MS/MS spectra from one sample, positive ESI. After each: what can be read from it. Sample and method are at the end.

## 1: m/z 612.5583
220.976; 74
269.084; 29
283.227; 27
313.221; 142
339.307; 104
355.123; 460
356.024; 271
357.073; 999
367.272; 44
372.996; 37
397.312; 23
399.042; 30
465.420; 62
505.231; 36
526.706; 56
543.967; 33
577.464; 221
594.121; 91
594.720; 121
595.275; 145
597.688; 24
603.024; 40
Tentative composition C37H74NO5+. This scan alone may not settle the call. Much of the strong signal is not assigned to this ion. Elutes at 0.2 min.

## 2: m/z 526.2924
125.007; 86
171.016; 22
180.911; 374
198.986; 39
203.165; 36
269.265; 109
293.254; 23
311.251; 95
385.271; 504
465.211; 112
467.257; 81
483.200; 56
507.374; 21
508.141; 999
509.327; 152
Mass differences fit C2H8NO4P to 385.271. Tentative composition C27H45NO7P+. Much of the strong signal is not assigned to this ion. Elutes at 2.8 min.

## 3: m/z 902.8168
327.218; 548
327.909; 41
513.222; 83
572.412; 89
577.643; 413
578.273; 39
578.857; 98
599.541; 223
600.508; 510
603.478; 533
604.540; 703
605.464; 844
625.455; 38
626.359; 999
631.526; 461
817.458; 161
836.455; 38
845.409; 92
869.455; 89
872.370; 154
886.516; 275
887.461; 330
Tentative composition C57H108NO6+. Elutes at 5.8 min.

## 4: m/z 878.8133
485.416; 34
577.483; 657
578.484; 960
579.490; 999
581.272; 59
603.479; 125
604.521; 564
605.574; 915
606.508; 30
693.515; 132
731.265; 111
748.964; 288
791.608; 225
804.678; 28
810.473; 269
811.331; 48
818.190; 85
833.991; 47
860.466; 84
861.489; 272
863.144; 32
Tentative composition C55H108NO6+. Much of the strong signal is not assigned to this ion. Elutes at 6.4 min.

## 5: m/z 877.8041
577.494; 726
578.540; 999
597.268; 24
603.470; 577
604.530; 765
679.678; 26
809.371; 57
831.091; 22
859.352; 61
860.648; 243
Tentative composition C55H106NO6+. What was isolated is the M+1 isotope of that ion. Elutes at 6.8 min.

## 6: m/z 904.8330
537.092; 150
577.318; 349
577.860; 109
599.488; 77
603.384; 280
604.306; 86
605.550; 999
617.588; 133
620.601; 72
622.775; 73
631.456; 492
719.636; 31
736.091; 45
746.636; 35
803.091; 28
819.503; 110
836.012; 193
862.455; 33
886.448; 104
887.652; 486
Tentative composition C57H110NO6+. Elutes at 6.9 min.

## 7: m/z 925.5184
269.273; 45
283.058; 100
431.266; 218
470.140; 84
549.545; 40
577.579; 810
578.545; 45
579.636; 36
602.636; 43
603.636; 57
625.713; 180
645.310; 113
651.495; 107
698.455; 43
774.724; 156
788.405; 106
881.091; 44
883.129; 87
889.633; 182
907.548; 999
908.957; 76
Tentative composition C48H77O17+. Much of the strong signal is not assigned to this ion. Elutes at 7.9 min.

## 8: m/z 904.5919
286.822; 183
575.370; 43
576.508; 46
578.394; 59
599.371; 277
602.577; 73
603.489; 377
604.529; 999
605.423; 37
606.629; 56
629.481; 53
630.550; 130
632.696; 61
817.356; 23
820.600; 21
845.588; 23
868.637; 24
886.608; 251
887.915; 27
Tentative composition C47H87NO13P+. (p = 0.57). Elutes at 8.9 min.

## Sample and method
Source: Mus musculus
MS platform: LTQ-FT Thermo Scientific
Preparation in this study: Lipid droplets isolated from mouse liver, lipids extracted, diluted 1:50 for TG and 1:3 for phospholipids; reverse-phase C18 UHPLC (Hypersil GOLD) with positive ESI on LTQ-FT Ultra.
Run details: genotype: wild type; treatment: fed high-fat diet; material: hepatocyte lipid droplets; method: phospholipid positive mode LC-MS, FT-ICR
Data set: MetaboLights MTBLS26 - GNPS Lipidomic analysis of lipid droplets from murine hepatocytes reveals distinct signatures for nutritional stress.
Keywords: murine
